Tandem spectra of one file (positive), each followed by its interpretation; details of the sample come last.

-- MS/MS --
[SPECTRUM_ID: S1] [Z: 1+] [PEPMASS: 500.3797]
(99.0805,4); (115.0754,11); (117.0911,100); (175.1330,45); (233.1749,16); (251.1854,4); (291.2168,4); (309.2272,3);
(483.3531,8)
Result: Likely PPG (8), CC(O)COC(C)COC(C)COC(C)COC(C)COC(C)COC(C)COC(C)CO (C24H50O9, [M+NH4]+). Confidence 0.75. tR 7.8 min.
Peak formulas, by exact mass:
99.0805: C6H11O+
115.0754: C6H11O2+
117.0911: C6H13O2+
175.1330: C9H19O3+
233.1749: C12H25O4+
483.3531: C24H51O9+ loss of NH3
Chance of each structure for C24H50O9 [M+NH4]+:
PPG (8), CC(O)COC(C)COC(C)COC(C)COC(C)COC(C)COC(C)COC(C)CO, p=75%
OCCCOCCCOCCCOCCCOCCCOCCCOCCCOCCCO, p=5%
CC(O)COC(C)COC(C)COC(C)COCC(C)OCC(C)OCC(C)OCC(C)O, p=4%
something else, p=16%

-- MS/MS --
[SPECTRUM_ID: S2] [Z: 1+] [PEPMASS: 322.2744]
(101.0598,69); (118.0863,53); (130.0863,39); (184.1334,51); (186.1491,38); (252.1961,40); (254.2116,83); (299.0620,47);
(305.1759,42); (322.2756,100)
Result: Ion C20H36NO2+, likely [M+H]+ of C20H35NO2; structure open. Confidence 0.79. tR 7.8 min.
Peak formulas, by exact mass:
101.0598: C5H9O2+
118.0863: C5H12NO2+
130.0863: C6H12NO2+
184.1334: C10H18NO2+
186.1491: C10H20NO2+
252.1961: C15H26NO2+ loss of C5H10
254.2116: C15H28NO2+ loss of C5H8
322.2756: C20H36NO2+ (precursor)

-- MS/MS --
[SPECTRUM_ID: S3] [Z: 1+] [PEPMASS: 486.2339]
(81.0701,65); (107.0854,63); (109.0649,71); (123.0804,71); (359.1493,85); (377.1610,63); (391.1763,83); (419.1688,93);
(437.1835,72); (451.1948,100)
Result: Ion C23H36NO10+, likely [M+NH4]+ of C23H32O10; structure open. Confidence 0.97. tR 7.8 min.
Peak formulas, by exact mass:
81.0701: C6H9+
107.0854: C8H11+
109.0649: C7H9O+
123.0804: C8H11O+
359.1493: C20H23O6+
377.1610: C20H25O7+
391.1763: C21H27O7+ loss of C2H9NO3

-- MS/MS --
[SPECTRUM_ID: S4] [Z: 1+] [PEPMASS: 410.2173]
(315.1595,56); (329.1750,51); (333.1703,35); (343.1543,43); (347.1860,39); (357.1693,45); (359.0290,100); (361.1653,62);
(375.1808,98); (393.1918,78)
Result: Ion C21H32NO7+, likely [M+NH4]+ of C21H28O7; structure open. Confidence 0.96. tR 7.9 min.
Peak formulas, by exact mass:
315.1595: C19H23O4+ loss of C2H9NO3
329.1750: C20H25O4+ loss of CH7NO3
333.1703: C19H25O5+ loss of C2H7NO2
343.1543: C20H23O5+ loss of CH9NO2
347.1860: C20H27O5+ loss of CH5NO2
357.1693: C21H25O5+ loss of 2 H2O + NH3
361.1653: C20H25O6+ loss of CH7NO
375.1808: C21H27O6+ loss of H2O + NH3
393.1918: C21H29O7+ loss of NH3

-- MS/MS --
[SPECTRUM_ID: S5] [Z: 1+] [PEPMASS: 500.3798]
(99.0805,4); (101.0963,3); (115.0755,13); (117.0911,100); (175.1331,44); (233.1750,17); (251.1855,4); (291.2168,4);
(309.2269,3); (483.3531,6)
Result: Likely PPG (8), CC(O)COC(C)COC(C)COC(C)COC(C)COC(C)COC(C)COC(C)CO (C24H50O9, [M+NH4]+). Likely class: Organooxygen compounds. Confidence 0.77. tR 7.9 min.
Peak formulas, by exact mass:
99.0805: C6H11O+
115.0755: C6H11O2+
117.0911: C6H13O2+
175.1331: C9H19O3+
233.1750: C12H25O4+
483.3531: C24H51O9+ loss of NH3
Chance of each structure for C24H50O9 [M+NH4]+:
PPG (8), CC(O)COC(C)COC(C)COC(C)COC(C)COC(C)COC(C)COC(C)CO, p=77%
OCCCOCCCOCCCOCCCOCCCOCCCOCCCOCCCO, p=5%
CC(O)COC(C)COC(C)COC(C)COCC(C)OCC(C)OCC(C)OCC(C)O, p=4%
something else, p=14%

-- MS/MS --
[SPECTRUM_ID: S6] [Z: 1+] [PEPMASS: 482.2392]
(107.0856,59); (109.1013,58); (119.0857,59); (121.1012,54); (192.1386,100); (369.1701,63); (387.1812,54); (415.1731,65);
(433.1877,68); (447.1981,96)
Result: The ion is C24H36NO9+. This scan alone may not settle the call. Confidence 0.96. tR 8.0 min.
Peak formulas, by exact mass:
107.0856: C8H11+
109.1013: C8H13+
119.0857: C9H11+
121.1012: C9H13+
192.1386: C12H18NO+
369.1701: C22H25O5+
387.1812: C22H27O6+ loss of C2H9NO3
433.1877: C23H29O8+ loss of CH7NO

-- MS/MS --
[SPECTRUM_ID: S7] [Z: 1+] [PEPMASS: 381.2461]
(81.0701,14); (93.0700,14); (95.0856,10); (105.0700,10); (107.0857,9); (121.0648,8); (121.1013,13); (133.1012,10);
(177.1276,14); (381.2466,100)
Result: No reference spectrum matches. Ranked ion formulas (unconfirmed): C22H37O3S+ 0.55. If C22H37O3S+: fragments: 177.1276 C12H17O+, 133.1012 C10H13+, 121.1013 C9H13+, 121.0648 C8H9O+, 107.0857 C8H11+, 105.0700 C8H9+, 95.0856 C7H11+, 93.0700 C7H9+, 81.0701 C6H9+. tR 8.0 min.

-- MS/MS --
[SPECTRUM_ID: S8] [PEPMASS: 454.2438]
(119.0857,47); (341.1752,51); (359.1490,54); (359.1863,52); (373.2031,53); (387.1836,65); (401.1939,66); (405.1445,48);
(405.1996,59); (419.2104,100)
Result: The ion is C23H36NO8+. This scan alone may not settle the call. Confidence 0.98. tR 8.0 min.
Peak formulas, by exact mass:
119.0857: C9H11+
341.1752: C21H25O4+
359.1490: C20H23O6+ loss of C3H13NO2
359.1863: C21H27O5+ loss of C2H9NO3

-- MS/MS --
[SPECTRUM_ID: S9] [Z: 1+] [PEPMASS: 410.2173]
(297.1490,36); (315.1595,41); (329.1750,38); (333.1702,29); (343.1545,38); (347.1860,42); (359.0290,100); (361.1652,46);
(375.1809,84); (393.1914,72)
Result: Ion C21H32NO7+, likely [M+NH4]+ of C21H28O7; structure open. Confidence 0.94. tR 8.0 min.
Peak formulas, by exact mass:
297.1490: C19H21O3+
315.1595: C19H23O4+ loss of C2H9NO3
329.1750: C20H25O4+ loss of CH7NO3
333.1702: C19H25O5+ loss of C2H7NO2
343.1545: C20H23O5+ loss of CH9NO2
347.1860: C20H27O5+ loss of CH5NO2
361.1652: C20H25O6+ loss of CH7NO
375.1809: C21H27O6+ loss of H2O + NH3
393.1914: C21H29O7+ loss of NH3

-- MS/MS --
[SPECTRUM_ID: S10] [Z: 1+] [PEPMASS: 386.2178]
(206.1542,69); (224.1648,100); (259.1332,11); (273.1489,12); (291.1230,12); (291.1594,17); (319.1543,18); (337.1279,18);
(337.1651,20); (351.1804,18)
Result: Ion C19H32NO7+, likely [M+H]+ of C19H31NO7; structure open. Confidence 0.88. tR 8.1 min.
Peak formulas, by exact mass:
206.1542: C13H20NO+
224.1648: C13H22NO2+
259.1332: C16H19O3+
273.1489: C17H21O3+
291.1230: C16H19O5+ loss of C3H13NO2
291.1594: C17H23O4+ loss of C2H9NO3
319.1543: C18H23O5+ loss of CH9NO2
337.1651: C18H25O6+ loss of CH7NO
351.1804: C19H27O6+ loss of H2O + NH3

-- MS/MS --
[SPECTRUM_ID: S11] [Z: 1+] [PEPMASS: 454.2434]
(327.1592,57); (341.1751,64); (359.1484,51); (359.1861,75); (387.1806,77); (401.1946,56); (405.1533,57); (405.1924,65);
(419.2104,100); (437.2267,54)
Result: The ion is C23H36NO8+. Confidence 1.00. tR 8.1 min.
Peak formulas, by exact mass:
327.1592: C20H23O4+
341.1751: C21H25O4+
359.1484: C20H23O6+ loss of C3H13NO2
359.1861: C21H27O5+ loss of C2H9NO3
387.1806: C22H27O6+ loss of CH9NO2
405.1924: C22H29O7+ loss of CH7NO

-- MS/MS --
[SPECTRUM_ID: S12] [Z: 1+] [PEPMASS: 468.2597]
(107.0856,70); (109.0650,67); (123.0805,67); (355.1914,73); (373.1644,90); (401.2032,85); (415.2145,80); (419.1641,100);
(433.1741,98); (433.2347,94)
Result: Ion C24H38NO8+, likely [M+NH4]+ of C24H34O8; structure open. Confidence 0.93. tR 8.1 min.
Peak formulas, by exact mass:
107.0856: C8H11+
109.0650: C7H9O+
123.0805: C8H11O+
355.1914: C22H27O4+
373.1644: C21H25O6+ loss of C3H13NO2

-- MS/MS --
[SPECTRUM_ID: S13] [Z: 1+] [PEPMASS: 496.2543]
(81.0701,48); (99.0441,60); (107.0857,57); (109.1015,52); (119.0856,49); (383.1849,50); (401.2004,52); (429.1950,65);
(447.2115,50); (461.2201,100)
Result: Ion C25H38NO9+, likely [M+NH4]+ of C25H34O9; structure open. Confidence 0.95. tR 8.2 min.
Peak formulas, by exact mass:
81.0701: C6H9+
99.0441: C5H7O2+
107.0857: C8H11+
109.1015: C8H13+
119.0856: C9H11+
383.1849: C23H27O5+

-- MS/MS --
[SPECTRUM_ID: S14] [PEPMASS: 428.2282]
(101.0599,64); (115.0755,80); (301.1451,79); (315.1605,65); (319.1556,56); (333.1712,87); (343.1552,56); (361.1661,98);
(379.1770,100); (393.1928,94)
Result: Ion C21H34NO8+, likely [M+NH4]+ of C21H30O8; structure open. Confidence 0.93. tR 8.2 min.
Peak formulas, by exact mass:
101.0599: C5H9O2+
115.0755: C6H11O2+
315.1605: C19H23O4+
333.1712: C19H25O5+ loss of C2H9NO3
343.1552: C20H23O5+ loss of CH11NO3
361.1661: C20H25O6+ loss of CH9NO2

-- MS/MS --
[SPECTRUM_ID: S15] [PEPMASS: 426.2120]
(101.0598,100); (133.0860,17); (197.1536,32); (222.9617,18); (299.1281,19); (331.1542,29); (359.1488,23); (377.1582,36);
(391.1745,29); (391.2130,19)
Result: Ion C21H32NO8+, likely [M+NH4]+ of C21H28O8; structure open. Confidence 0.90. tR 8.3 min.
Peak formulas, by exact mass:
101.0598: C5H9O2+
133.0860: C6H13O3+
197.1536: C12H21O2+
299.1281: C18H19O4+
331.1542: C19H23O5+ loss of C2H9NO3
359.1488: C20H23O6+ loss of CH9NO2
391.1745: C21H27O7+ loss of H2O + NH3

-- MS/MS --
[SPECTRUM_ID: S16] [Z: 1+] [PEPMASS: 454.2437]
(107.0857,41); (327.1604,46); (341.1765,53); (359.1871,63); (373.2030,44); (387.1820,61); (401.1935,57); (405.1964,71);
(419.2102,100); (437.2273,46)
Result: Ion C23H36NO8+, likely [M+NH4]+ of C23H32O8; structure open. Likely class: Prenol lipids. Confidence 0.98. tR 8.3 min.
Peak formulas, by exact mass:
107.0857: C8H11+
327.1604: C20H23O4+
387.1820: C22H27O6+ loss of CH9NO2

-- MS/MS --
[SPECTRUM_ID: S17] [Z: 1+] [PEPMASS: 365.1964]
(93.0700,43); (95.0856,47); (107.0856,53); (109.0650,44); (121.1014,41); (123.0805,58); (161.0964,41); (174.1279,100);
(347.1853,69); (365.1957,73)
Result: Ion C20H29O6+, likely [M+H]+ of C20H28O6; structure open. Confidence 0.92. tR 8.6 min.
Peak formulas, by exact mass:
93.0700: C7H9+
95.0856: C7H11+
107.0856: C8H11+
109.0650: C7H9O+
121.1014: C9H13+
123.0805: C8H11O+
161.0964: C11H13O+
347.1853: C20H27O5+ loss of H2O
365.1957: C20H29O6+ (precursor)

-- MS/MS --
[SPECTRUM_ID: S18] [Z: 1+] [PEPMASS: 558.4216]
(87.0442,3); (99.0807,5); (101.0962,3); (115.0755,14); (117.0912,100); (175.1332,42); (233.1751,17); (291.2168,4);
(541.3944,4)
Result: [M+NH4]+ of C27H56O10; best candidate, uncertain: PPG (9), CC(O)COC(C)COC(C)COC(C)COC(C)COC(C)COC(C)COC(C)COC(C)CO. Likely class: Organooxygen compounds. Confidence 0.66. tR 8.6 min.
Peak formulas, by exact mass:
99.0807: C6H11O+
115.0755: C6H11O2+
117.0912: C6H13O2+
175.1332: C9H19O3+
233.1751: C12H25O4+
291.2168: C15H31O5+
541.3944: C27H57O10+ loss of NH3
Chance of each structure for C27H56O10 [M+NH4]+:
PPG (9), CC(O)COC(C)COC(C)COC(C)COC(C)COC(C)COC(C)COC(C)COC(C)CO, p=66%
something else, p=34%

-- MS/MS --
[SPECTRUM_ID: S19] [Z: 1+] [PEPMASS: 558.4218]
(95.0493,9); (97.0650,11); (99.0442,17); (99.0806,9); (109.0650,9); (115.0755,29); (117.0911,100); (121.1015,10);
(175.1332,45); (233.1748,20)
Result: [M+NH4]+ of C27H56O10; probably PPG (9), CC(O)COC(C)COC(C)COC(C)COC(C)COC(C)COC(C)COC(C)COC(C)CO or a near isomer. Likely class: Organooxygen compounds. This scan alone may not settle the call. Confidence 0.72. tR 8.7 min.
Peak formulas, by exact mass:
95.0493: C6H7O+
97.0650: C6H9O+
99.0442: C5H7O2+
99.0806: C6H11O+
109.0650: C7H9O+
115.0755: C6H11O2+
117.0911: C6H13O2+
121.1015: C9H13+
175.1332: C9H19O3+
233.1748: C12H25O4+
Chance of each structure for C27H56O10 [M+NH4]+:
PPG (9), CC(O)COC(C)COC(C)COC(C)COC(C)COC(C)COC(C)COC(C)COC(C)CO, p=32%
something else, p=68%

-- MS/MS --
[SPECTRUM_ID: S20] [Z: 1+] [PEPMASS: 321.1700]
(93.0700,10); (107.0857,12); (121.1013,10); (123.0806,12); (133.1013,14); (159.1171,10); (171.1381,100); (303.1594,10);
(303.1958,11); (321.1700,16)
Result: Ion C18H25O5+, likely [M+H]+ of C18H24O5; structure open. This scan alone may not settle the call. Confidence 0.78. tR 8.9 min.
Peak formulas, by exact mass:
93.0700: C7H9+
107.0857: C8H11+
121.1013: C9H13+
123.0806: C8H11O+
133.1013: C10H13+
159.1171: C12H15+
171.1381: C10H19O2+
303.1594: C18H23O4+ loss of H2O
321.1700: C18H25O5+ (precursor)

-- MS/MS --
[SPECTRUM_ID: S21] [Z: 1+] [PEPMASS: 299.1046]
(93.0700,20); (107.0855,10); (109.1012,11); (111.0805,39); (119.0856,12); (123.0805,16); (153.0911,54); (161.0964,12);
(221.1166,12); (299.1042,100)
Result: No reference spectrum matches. Ranked ion formulas (unconfirmed): C14H20O5P+ 0.47; C15H20ClO4+ 0.10. Low-mass fragments fit 123.0805 C8H11O+, 119.0856 C9H11+, 111.0805 C7H11O+, 109.1012 C8H13+, 107.0855 C8H11+, 93.0700 C7H9+. tR 9.0 min.

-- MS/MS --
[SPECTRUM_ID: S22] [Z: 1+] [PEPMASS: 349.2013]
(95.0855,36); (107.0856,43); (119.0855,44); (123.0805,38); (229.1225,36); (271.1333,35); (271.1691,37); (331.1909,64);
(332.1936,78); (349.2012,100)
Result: Ion C20H29O5+, likely [M+H]+ of C20H28O5; structure open. Confidence 0.86. tR 9.1 min.
Peak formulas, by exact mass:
95.0855: C7H11+
107.0856: C8H11+
119.0855: C9H11+
123.0805: C8H11O+
229.1225: C15H17O2+
271.1333: C17H19O3+ loss of C3H10O2
271.1691: C18H23O2+ loss of C2H6O3
331.1909: C20H27O4+ loss of H2O
349.2012: C20H29O5+ (precursor)

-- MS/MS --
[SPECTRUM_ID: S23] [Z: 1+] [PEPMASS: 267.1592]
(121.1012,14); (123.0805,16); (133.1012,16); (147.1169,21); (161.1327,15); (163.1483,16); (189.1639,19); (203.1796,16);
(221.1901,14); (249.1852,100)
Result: The ion is C15H23O4+. Confidence 1.00. tR 9.1 min.
Peak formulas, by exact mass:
121.1012: C9H13+
123.0805: C8H11O+
133.1012: C10H13+
147.1169: C11H15+
161.1327: C12H17+
163.1483: C12H19+
189.1639: C14H21+ loss of CH2O4

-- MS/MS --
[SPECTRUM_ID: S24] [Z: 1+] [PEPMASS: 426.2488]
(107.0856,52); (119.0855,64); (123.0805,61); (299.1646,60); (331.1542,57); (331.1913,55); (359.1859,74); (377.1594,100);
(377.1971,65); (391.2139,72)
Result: Ion C22H36NO7+, likely [M+NH4]+ of C22H32O7; structure open. Confidence 0.95. tR 9.2 min.
Peak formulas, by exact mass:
107.0856: C8H11+
119.0855: C9H11+
123.0805: C8H11O+
299.1646: C19H23O3+
331.1542: C19H23O5+ loss of C3H13NO2
331.1913: C20H27O4+ loss of C2H9NO3
359.1859: C21H27O5+ loss of CH9NO2
377.1971: C21H29O6+ loss of CH7NO

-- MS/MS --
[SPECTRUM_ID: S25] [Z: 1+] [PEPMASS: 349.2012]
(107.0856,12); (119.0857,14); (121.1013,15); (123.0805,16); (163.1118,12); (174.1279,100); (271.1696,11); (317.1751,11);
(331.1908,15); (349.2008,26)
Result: Ion C20H29O5+, likely [M+H]+ of C20H28O5; structure open. Confidence 0.93. tR 9.3 min.
Peak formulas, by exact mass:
107.0856: C8H11+
119.0857: C9H11+
121.1013: C9H13+
123.0805: C8H11O+
163.1118: C11H15O+
271.1696: C18H23O2+ loss of C2H6O3
317.1751: C19H25O4+ loss of CH4O
331.1908: C20H27O4+ loss of H2O
349.2008: C20H29O5+ (precursor)

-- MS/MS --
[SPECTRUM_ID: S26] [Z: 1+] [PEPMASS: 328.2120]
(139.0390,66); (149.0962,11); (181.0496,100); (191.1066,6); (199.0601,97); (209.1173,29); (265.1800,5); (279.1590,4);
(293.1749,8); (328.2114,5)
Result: Ion C17H30NO5+, likely [M+NH4]+ of C17H26O5; structure open. Confidence 0.86. tR 9.3 min.
Peak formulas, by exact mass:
139.0390: C7H7O3+
149.0962: C10H13O+
199.0601: C9H11O5+
209.1173: C12H17O3+
265.1800: C16H25O3+ loss of CH5NO2
279.1590: C16H23O4+ loss of CH7NO
293.1749: C17H25O4+ loss of H2O + NH3
328.2114: C17H30NO5+ (precursor)

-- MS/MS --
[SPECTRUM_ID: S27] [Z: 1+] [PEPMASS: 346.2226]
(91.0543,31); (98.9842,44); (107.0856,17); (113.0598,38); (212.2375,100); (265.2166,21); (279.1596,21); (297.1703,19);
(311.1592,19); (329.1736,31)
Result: Best ion formula, uncertain: C17H32NO6+. Confidence 0.72. tR 9.4 min.
Peak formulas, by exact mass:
91.0543: C7H7+
107.0856: C8H11+
113.0598: C6H9O2+
212.2375: C14H30N+
279.1596: C16H23O4+ loss of CH9NO2
297.1703: C16H25O5+ loss of CH7NO

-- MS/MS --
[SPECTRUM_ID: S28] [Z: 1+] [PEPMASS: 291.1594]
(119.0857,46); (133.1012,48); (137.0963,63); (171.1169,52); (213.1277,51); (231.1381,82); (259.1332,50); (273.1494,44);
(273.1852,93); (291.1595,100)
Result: The ion is C17H23O4+. Confidence 0.99. tR 9.5 min.
Peak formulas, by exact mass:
119.0857: C9H11+
133.1012: C10H13+
137.0963: C9H13O+
171.1169: C13H15+
213.1277: C15H17O+ loss of C2H6O3
231.1381: C15H19O2+ loss of C2H4O2
259.1332: C16H19O3+ loss of CH4O
273.1494: C17H21O3+ loss of H2O
291.1595: C17H23O4+ (precursor)

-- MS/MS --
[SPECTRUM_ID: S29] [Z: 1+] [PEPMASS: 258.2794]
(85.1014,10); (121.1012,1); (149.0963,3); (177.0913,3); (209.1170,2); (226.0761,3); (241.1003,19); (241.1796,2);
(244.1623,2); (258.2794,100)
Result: Best ion formula, uncertain: C16H36NO+. This scan alone may not settle the call. tR 9.7 min.

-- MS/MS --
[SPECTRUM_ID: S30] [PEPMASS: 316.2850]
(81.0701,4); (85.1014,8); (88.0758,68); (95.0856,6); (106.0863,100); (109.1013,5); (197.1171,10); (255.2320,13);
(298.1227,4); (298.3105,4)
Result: Tentatively N,N-bis(2-hydroxyethyl)tetradecanamide, CCCCCCCCCCCCCC(=O)N(CCO)CCO or a related isomer (C18H37NO3, [M+H]+). Confidence 0.52. tR 9.7 min.
Peak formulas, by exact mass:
81.0701: C6H9+
85.1014: C6H13+
88.0758: C4H10NO+
95.0856: C7H11+
106.0863: C4H12NO2+
109.1013: C8H13+
255.2320: C16H31O2+ loss of C2H7NO
Chance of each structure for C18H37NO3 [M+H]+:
N,N-bis(2-hydroxyethyl)tetradecanamide, CCCCCCCCCCCCCC(=O)N(CCO)CCO, p=37%
something else, p=63%

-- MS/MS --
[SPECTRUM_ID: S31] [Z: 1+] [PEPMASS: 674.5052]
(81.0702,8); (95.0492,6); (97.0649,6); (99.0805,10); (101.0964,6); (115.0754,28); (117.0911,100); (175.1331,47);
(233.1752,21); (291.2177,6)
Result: [M+NH4]+ of C33H68O12; best candidate, uncertain: PPG (11), CC(O)COC(C)COC(C)COC(C)COC(C)COC(C)COC(C)COC(C)COC(C)COC(C)COC(C)CO. Likely class: Organooxygen compounds. Confidence 0.68. tR 9.7 min.
Peak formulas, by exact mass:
81.0702: C6H9+
95.0492: C6H7O+
97.0649: C6H9O+
99.0805: C6H11O+
101.0964: C6H13O+
115.0754: C6H11O2+
117.0911: C6H13O2+
175.1331: C9H19O3+
233.1752: C12H25O4+
291.2177: C15H31O5+
Chance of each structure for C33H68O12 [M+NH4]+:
PPG (11), CC(O)COC(C)COC(C)COC(C)COC(C)COC(C)COC(C)COC(C)COC(C)COC(C)COC(C)CO, p=68%
something else, p=32%

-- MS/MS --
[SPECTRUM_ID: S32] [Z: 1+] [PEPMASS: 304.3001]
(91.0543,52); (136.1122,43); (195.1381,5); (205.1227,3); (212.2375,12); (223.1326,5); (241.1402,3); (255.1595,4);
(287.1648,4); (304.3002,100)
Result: Ion C21H38N+, likely [M]+ of C21H38N; structure open. Likely class: Benzene and substituted derivatives. Confidence 0.85. tR 9.7 min.
Peak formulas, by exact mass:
91.0543: C7H7+
136.1122: C9H14N+
212.2375: C14H30N+ loss of C7H8
304.3002: C21H38N+ (precursor)
Chance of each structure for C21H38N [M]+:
Benzododecinium, CCCCCCCCCCCC[N+](C)(C)Cc1ccccc1, p=30%
benzyl-dodecan-2-yl-dimethylazanium, CCCCCCCCCCC(C)[N+](C)(C)Cc1ccccc1, p=5%
something else, p=65%

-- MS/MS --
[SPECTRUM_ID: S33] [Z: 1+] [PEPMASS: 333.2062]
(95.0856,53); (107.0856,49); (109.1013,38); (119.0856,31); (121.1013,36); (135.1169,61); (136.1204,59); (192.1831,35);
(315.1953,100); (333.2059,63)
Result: Ion C20H29O4+, likely [M+H]+ of C20H28O4; structure open. Confidence 0.77. tR 9.7 min.
Peak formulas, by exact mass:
95.0856: C7H11+
107.0856: C8H11+
109.1013: C8H13+
119.0856: C9H11+
121.1013: C9H13+
135.1169: C10H15+
315.1953: C20H27O3+ loss of H2O
333.2059: C20H29O4+ (precursor)

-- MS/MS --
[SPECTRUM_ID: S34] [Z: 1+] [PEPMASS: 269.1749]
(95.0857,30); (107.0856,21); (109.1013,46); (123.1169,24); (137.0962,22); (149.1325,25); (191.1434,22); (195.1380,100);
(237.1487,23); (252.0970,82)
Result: Ion C15H25O4+, likely [M+H]+ of C15H24O4; structure open. Confidence 0.76. tR 10.0 min.
Peak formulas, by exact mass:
95.0857: C7H11+
107.0856: C8H11+
109.1013: C8H13+
123.1169: C9H15+
137.0962: C9H13O+
149.1325: C11H17+
191.1434: C13H19O+ loss of C2H6O3
195.1380: C12H19O2+ loss of C3H6O2
237.1487: C14H21O3+ loss of CH4O

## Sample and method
Source given for the study: environmental samples
Instrument: Q Exactive
Study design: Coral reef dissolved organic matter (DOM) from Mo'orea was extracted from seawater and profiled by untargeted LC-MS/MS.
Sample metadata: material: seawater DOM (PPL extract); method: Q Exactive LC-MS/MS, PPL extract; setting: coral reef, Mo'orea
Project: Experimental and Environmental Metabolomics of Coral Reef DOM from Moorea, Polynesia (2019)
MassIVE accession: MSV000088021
